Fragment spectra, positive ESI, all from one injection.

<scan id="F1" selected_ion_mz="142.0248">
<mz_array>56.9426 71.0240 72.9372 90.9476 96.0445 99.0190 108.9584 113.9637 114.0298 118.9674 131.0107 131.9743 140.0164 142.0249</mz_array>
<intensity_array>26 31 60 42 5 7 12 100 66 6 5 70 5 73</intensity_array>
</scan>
Ion formula C4H4N3O3+; adduct and structure open. May be an in-source fragment. Some main peaks are unassigned, so the spectrum may be mixed. RT 2.8 min.

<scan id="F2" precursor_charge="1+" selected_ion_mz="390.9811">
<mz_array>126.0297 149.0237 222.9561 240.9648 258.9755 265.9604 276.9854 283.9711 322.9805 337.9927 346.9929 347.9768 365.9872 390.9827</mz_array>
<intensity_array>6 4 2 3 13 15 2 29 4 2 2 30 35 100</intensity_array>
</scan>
Reads as inorganic or metal-containing ion. Estimated probability 0.80. RT 2.8 min.

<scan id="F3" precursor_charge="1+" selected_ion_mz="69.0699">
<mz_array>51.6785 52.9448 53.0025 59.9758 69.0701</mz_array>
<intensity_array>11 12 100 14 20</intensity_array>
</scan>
Ion formula probably C5H9+. RT 2.8 min.

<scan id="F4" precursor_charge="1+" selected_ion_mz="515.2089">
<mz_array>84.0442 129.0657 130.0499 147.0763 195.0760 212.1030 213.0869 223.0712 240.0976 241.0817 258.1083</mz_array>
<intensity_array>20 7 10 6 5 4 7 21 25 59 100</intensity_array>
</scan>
Ion formula probably C20H31N6O10+. Estimated probability 0.79. RT 2.8 min.
Peak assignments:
  m/z 258.1083 C10H16N3O5+
  m/z 241.0817 C10H13N2O5+
  m/z 240.0976 C10H14N3O4+
  m/z 223.0712 C10H11N2O4+
  m/z 213.0869 C9H13N2O4+
  m/z 212.1030 C9H14N3O3+
  m/z 195.0760 C9H11N2O3+
  m/z 147.0763 C5H11N2O3+
  m/z 130.0499 C5H8NO3+
  m/z 129.0657 C5H9N2O2+
  m/z 84.0442 C4H6NO+

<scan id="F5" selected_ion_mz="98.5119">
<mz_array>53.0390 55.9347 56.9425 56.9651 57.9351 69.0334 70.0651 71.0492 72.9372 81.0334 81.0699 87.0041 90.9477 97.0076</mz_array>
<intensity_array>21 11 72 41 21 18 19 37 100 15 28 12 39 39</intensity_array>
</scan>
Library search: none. No formula scored well. RT 2.9 min.

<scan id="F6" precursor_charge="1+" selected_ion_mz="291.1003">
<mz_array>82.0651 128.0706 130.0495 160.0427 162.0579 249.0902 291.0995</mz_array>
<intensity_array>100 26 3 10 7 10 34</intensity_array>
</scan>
Ion C11H19N2O5S+, likely [M+H]+ of C11H18N2O5S; structure open. Class: Carboxylic acids and derivatives. Estimated probability 0.87. RT 2.9 min.
Chance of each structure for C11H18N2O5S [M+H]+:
  CC(=O)NC(CSC1CCNC(C(=O)O)C1)C(=O)O (in silico) 15%
  not listed 85%
Peak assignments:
  m/z 291.0995 precursor
  m/z 249.0902 C9H17N2O4S+ (loss of C2H2O)
  m/z 162.0579 C6H12NO2S+ (loss of C5H7NO3)
  m/z 160.0427 C6H10NO2S+ (loss of C5H9NO3)
  m/z 128.0706 C6H10NO2+ (loss of C5H9NO3S)
  m/z 82.0651 C5H8N+

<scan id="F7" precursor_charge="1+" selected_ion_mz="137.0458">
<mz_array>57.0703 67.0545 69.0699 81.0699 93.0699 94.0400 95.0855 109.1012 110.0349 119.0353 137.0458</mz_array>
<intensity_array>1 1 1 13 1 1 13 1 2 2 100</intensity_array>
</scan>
Ion C5H5N4O+, likely [M+H]+ of C5H4N4O; structure open. RT 2.9 min.

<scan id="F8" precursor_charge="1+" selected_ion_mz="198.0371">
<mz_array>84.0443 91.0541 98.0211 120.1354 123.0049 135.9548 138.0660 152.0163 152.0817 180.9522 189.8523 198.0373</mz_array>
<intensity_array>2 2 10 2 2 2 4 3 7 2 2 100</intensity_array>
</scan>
Ion formula C6H9NNaO5+; adduct and structure open. This ion alone may not settle the call. RT 2.9 min.

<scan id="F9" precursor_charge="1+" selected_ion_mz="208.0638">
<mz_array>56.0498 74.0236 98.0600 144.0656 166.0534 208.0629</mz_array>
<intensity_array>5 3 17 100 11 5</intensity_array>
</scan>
[M+H]+ of C7H13NO4S; best candidate, uncertain: N-Acetylmethionine sulfoxide, CC(=O)NC(CCS(C)=O)C(=O)O. Class: Carboxylic acids and derivatives. Estimated probability 0.64. RT 2.9 min.
Chance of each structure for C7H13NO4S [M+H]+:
  N-Acetylmethionine sulfoxide, CC(=O)NC(CCS(C)=O)C(=O)O 64%
  not listed 36%
Peak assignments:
  m/z 208.0629 precursor
  m/z 166.0534 C5H12NO3S+ (loss of C2H2O)
  m/z 144.0656 C6H10NO3+ (loss of CH4OS)
  m/z 98.0600 C5H8NO+ (loss of C2H6O3S)
  m/z 56.0498 C3H6N+ (loss of C4H8O4S)

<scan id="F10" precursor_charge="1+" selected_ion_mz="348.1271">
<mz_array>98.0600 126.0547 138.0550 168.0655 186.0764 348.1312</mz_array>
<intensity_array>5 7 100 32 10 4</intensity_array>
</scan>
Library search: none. Tentative formulas, best first: C14H22NO9+, score 0.24. Low-mass fragments fit 168.0655 C8H10NO3+, 138.0550 C7H8NO2+, 126.0547 C6H8NO2+. RT 2.9 min.

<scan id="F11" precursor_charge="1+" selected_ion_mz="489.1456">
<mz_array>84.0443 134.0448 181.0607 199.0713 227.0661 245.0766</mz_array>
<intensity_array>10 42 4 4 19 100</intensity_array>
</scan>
Tentatively PyroGlu-Asp, O=C(O)CC(NC(=O)C1CCC(=O)N1)C(=O)O or a related isomer (C9H12N2O6, [2M+H]+). This ion alone may not settle the call. Estimated probability 0.54. RT 3.0 min.
Peak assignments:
  m/z 245.0766 C9H13N2O6+
  m/z 227.0661 C9H11N2O5+
  m/z 199.0713 C8H11N2O4+
  m/z 134.0448 C4H8NO4+
  m/z 84.0443 C4H6NO+

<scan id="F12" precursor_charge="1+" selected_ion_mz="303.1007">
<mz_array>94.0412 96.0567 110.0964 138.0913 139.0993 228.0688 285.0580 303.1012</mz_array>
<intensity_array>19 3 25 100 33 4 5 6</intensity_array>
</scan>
Ion formula probably C11H16N3O7+. The selected precursor is its M+1 isotope peak. Estimated probability 0.88. RT 3.0 min.

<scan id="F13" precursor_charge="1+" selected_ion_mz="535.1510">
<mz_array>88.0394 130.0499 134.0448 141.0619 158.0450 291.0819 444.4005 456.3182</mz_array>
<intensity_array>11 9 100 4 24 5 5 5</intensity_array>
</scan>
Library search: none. Tentative formulas, best first: C19H27N4O14+, score 0.36. Low-mass fragments fit 158.0450 C6H8NO4+, 130.0499 C5H8NO3+, 88.0394 C3H6NO2+. RT 3.0 min.

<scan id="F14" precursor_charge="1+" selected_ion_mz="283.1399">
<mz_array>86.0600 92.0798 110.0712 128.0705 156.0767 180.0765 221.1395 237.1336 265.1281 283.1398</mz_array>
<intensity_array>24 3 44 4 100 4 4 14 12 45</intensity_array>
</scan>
[M+H]+ of C12H18N4O4; best candidate, uncertain: CC(=O)NCCCC(=O)NC(Cc1cnc[nH]1)C(=O)O. Class: Carboxylic acids and derivatives. Estimated probability 0.57. RT 3.1 min.
Chance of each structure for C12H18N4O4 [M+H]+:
  CC(=O)NCCCC(=O)NC(Cc1cnc[nH]1)C(=O)O 57%
  not listed 43%
Peak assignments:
  m/z 283.1398 precursor
  m/z 237.1336 C11H17N4O2+ (loss of CH2O2)
  m/z 180.0765 C8H10N3O2+ (loss of C4H9NO2)
  m/z 156.0767 C6H10N3O2+ (loss of C6H9NO2)
  m/z 110.0712 C5H8N3+ (loss of C7H11NO4)
  m/z 86.0600 C4H8NO+ (loss of C8H11N3O3)

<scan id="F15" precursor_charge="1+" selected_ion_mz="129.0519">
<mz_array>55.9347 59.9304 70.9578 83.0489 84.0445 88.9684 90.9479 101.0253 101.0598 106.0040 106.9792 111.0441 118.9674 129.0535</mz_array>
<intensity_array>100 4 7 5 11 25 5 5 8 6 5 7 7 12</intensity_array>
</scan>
Ion formula probably C4H10NaO3+. This ion alone may not settle the call. RT 3.1 min.

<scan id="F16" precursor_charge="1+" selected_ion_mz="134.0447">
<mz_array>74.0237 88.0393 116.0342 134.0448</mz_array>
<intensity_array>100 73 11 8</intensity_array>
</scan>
[M+H]+ of C4H7NO4; probably Aspartic acid, NC(CC(=O)O)C(=O)O or a near isomer. Class: Carboxylic acids and derivatives. Estimated probability 0.85. RT 3.1 min.
Chance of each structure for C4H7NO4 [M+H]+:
  Aspartic acid, NC(CC(=O)O)C(=O)O 48%
  not listed 52%
Peak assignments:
  m/z 134.0448 precursor
  m/z 116.0342 C4H6NO3+ (loss of H2O)
  m/z 88.0393 C3H6NO2+ (loss of CH2O2)
  m/z 74.0237 C2H4NO2+ (loss of C2H4O2)

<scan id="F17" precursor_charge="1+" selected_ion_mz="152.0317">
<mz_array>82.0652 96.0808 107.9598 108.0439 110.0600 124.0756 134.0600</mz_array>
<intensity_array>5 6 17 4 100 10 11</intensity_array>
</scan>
Ion formula C5H7NNaO3+; adduct and structure open. This ion alone may not settle the call. RT 3.2 min.

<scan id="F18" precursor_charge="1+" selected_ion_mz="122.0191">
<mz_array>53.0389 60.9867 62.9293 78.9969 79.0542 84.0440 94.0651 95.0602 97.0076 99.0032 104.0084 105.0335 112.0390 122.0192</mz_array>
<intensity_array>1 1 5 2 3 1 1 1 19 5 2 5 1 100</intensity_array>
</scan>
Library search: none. No formula scored well. Mass differences fit H2O to 104.0084. RT 3.2 min.

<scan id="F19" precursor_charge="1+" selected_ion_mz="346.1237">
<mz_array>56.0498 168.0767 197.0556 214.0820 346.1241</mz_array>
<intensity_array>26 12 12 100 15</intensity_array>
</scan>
[M+H]+ of C13H19N3O8; best candidate, uncertain: 3-(3-amino-3-carboxypropyl)uridine, NC(CCn1c(=O)ccn(C2OC(CO)C(O)C2O)c1=O)C(=O)O. Estimated probability 0.66. RT 3.3 min.
Chance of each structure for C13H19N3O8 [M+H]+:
  3-(3-amino-3-carboxypropyl)uridine, NC(CCn1c(=O)ccn(C2OC(CO)C(O)C2O)c1=O)C(=O)O 66%
  not listed 34%
Peak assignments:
  m/z 346.1241 precursor
  m/z 214.0820 C8H12N3O4+ (loss of C5H8O4)
  m/z 197.0556 C8H9N2O4+ (loss of C5H11NO4)
  m/z 168.0767 C7H10N3O2+ (loss of C6H10O6)
  m/z 56.0498 C3H6N+

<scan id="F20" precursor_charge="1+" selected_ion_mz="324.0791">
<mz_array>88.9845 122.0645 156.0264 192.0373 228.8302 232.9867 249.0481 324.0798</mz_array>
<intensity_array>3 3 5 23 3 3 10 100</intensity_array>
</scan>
Ion C11H15N3NaO7+, likely [M+Na]+ of C11H15N3O7; structure open. This ion alone may not settle the call. Estimated probability 0.82. RT 3.5 min.
Peak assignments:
  m/z 324.0798 precursor
  m/z 249.0481 C9H10N2NaO5+ (loss of C2H5NO2)
  m/z 192.0373 C6H7N3NaO3+ (loss of C5H8O4)
  m/z 156.0264 C4H7NNaO4+ (loss of C7H8N2O3)
  m/z 88.9845 H2NaO4+

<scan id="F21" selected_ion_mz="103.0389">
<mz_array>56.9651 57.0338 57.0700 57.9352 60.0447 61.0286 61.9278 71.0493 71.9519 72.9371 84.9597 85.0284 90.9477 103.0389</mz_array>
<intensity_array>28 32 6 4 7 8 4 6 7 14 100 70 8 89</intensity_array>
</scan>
Ion C4H7O3+, likely [M+H]+ of C4H6O3; structure open. RT 3.5 min.

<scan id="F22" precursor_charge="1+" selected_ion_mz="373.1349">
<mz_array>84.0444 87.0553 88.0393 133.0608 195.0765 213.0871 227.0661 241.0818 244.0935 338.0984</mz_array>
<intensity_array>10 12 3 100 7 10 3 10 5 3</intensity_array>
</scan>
Ion C14H21N4O8+, likely [M+H]+ of C14H20N4O8; structure open. Estimated probability 0.85. RT 3.6 min.
Chance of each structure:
  Glu-Glu-Asn, NC(=O)CC(NC(=O)C(CCC(=O)O)NC(=O)C(N)CCC(=O)O)C(=O)O as [M+H-H2O]+ 13%
  NC(=O)CC(NC(=O)C(CCC(=O)O)NC(=O)C1CCC(=O)N1)C(=O)O as [M+H]+ (in silico) 11%
  not listed 76%
Peak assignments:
  m/z 244.0935 C9H14N3O5+ (loss of C5H7NO3)
  m/z 241.0818 C10H13N2O5+ (loss of C4H8N2O3)
  m/z 213.0871 C9H13N2O4+ (loss of C5H8N2O4)
  m/z 195.0765 C9H11N2O3+ (loss of C5H10N2O5)
  m/z 133.0608 C4H9N2O3+
  m/z 87.0553 C3H7N2O+
  m/z 84.0444 C4H6NO+

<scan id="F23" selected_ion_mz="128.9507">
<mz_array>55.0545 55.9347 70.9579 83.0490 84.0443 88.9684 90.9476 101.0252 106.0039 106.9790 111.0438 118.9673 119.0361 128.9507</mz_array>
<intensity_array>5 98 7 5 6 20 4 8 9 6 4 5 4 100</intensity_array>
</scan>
Reads as inorganic or metal-containing ion. Estimated probability 0.80. RT 3.7 min.

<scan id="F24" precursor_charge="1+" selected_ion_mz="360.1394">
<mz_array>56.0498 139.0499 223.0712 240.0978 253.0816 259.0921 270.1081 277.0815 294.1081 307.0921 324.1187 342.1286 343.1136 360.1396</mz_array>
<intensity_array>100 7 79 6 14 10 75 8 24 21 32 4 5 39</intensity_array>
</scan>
Tentatively Cn1cc(C2OC(CO)C(O)C2O)c(=O)n(CCC(N)C(=O)O)c1=O or a related isomer (C14H21N3O8, [M+H]+). Estimated probability 0.52. RT 3.7 min.
Chance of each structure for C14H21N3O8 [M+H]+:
  Cn1cc(C2OC(CO)C(O)C2O)c(=O)n(CCC(N)C(=O)O)c1=O 32%
  CC1(c2c[nH]c(=O)n(CCC(N)C(=O)O)c2=O)OC(CO)C(O)C1O 8%
  CC1(C2OC(CO)C(O)C2O)C=NC(=O)N(CCC(N)C(=O)O)C1=O 7%
  not listed 53%
Peak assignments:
  m/z 360.1396 precursor
  m/z 343.1136 C14H19N2O8+ (loss of NH3)
  m/z 324.1187 C14H18N3O6+ (loss of 2 H2O)
  m/z 307.0921 C14H15N2O6+ (loss of 2 H2O + NH3)
  m/z 294.1081 C13H16N3O5+ (loss of CH6O3)
  m/z 277.0815 C13H13N2O5+ (loss of CH9NO3)
  m/z 270.1081 C11H16N3O5+ (loss of C3H6O3)
  m/z 259.0921 C10H15N2O6+ (loss of C4H7NO2)
  m/z 253.0816 C11H13N2O5+ (loss of C3H9NO3)
  m/z 240.0978 C10H14N3O4+ (loss of C4H8O4)
  m/z 223.0712 C10H11N2O4+ (loss of C4H11NO4)
  m/z 139.0499 C6H7N2O2+
  m/z 56.0498 C3H6N+

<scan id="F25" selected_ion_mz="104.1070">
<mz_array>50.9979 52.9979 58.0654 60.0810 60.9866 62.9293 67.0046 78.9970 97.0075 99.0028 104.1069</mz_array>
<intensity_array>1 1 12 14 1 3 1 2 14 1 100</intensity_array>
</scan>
Tentatively Choline, C[N+](C)(C)CCO or a related isomer (C5H14NO, [M]+). Class: Organonitrogen compounds. Estimated probability 0.69. RT 3.8 min.
Chance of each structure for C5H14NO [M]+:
  Choline, C[N+](C)(C)CCO 46%
  not listed 54%
Peak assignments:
  m/z 104.1069 precursor
  m/z 60.0810 C3H10N+ (loss of C2H4O)
  m/z 58.0654 C3H8N+ (loss of C2H6O)

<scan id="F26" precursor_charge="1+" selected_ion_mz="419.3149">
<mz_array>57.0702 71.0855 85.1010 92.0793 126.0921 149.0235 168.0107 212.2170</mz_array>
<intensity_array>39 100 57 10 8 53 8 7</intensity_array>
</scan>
Ion C26H43O4+, likely [M+H]+ of C26H42O4; structure open. Class: Benzene and substituted derivatives. Estimated probability 0.96. RT 3.8 min.
Chance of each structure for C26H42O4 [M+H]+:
  Diisononyl phthalate, CC(C)CCCCCCOC(=O)c1ccccc1C(=O)OCCCCCCC(C)C 30%
  Bis(3,5,5-trimethylhexyl) phthalate, CC(CCOC(=O)c1ccccc1C(=O)OCCC(C)CC(C)(C)C)CC(C)(C)C 5%
  bis(2,4-dimethylheptyl) benzene-1,2-dicarboxylate, CCCC(C)CC(C)COC(=O)c1ccccc1C(=O)OCC(C)CC(C)CCC 3%
  not listed 62%
Peak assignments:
  m/z 149.0235 C8H5O3+
  m/z 85.1010 C6H13+
  m/z 71.0855 C5H11+
  m/z 57.0702 C4H9+

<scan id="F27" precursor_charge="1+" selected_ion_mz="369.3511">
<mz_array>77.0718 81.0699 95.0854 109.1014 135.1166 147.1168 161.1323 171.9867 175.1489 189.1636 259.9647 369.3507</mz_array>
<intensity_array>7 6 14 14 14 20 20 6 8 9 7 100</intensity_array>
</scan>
Tentatively 5-beta-cholestan-3-beta,6-beta-diol, CC(C)CCCC(C)C1CCC2C3CC(O)C4CC(O)CCC4(C)C3CCC12C or a related isomer (C27H48O2, [M+H-2H2O]+). Class: Steroids and steroid derivatives. Estimated probability 0.63. RT 3.8 min.
Chance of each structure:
  Cholestan-3-One, CC(C)CCCC(C)C1CCC2C3CCC4CC(=O)CCC4(C)C3CCC12C as [M+H-H2O]+ 14%
  5-beta-cholestan-3-beta,6-beta-diol, CC(C)CCCC(C)C1CCC2C3CC(O)C4CC(O)CCC4(C)C3CCC12C as [M+H-2H2O]+ 5%
  CC(C)CCCC(C)C1CCC2C3CCC4CC(O)CC(O)C4(C)C3CCC12C as [M+H-2H2O]+ 5%
  5alpha-Hydroxycholesterol, CC(C)CCCC(C)C1CCC2C3CCC4(O)CC(O)CCC4(C)C3CCC12C as [M+H-2H2O]+ 3%
  5beta-cholestane-3alpha,7alpha-diol, CC(C)CCCC(C)C1CCC2C3C(O)CC4CC(O)CCC4(C)C3CCC12C as [M+H-2H2O]+ 3%
  not listed 70%
Peak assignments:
  m/z 369.3507 precursor
  m/z 189.1636 C14H21+ (loss of C13H24)
  m/z 175.1489 C13H19+ (loss of C14H26)
  m/z 161.1323 C12H17+
  m/z 147.1168 C11H15+
  m/z 135.1166 C10H15+
  m/z 109.1014 C8H13+
  m/z 95.0854 C7H11+
  m/z 81.0699 C6H9+

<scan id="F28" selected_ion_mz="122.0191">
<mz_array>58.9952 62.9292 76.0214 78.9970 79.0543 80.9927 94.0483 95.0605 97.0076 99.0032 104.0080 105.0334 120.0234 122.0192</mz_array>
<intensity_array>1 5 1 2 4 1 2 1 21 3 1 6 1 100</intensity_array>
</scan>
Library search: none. No formula scored well. RT 3.9 min.

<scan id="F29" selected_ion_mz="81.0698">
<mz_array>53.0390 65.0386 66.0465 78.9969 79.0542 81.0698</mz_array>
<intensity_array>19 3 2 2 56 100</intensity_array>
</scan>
Ion formula C6H9+; adduct and structure open. RT 4.0 min.

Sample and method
Organism or sample type: Homo sapiens
Preparation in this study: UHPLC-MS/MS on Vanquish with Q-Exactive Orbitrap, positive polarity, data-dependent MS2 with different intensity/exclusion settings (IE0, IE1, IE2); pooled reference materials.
Material: meconium
Method: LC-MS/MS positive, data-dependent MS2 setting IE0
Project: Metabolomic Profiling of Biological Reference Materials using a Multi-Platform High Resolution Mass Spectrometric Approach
Tags: Metabolomics, Biofluid
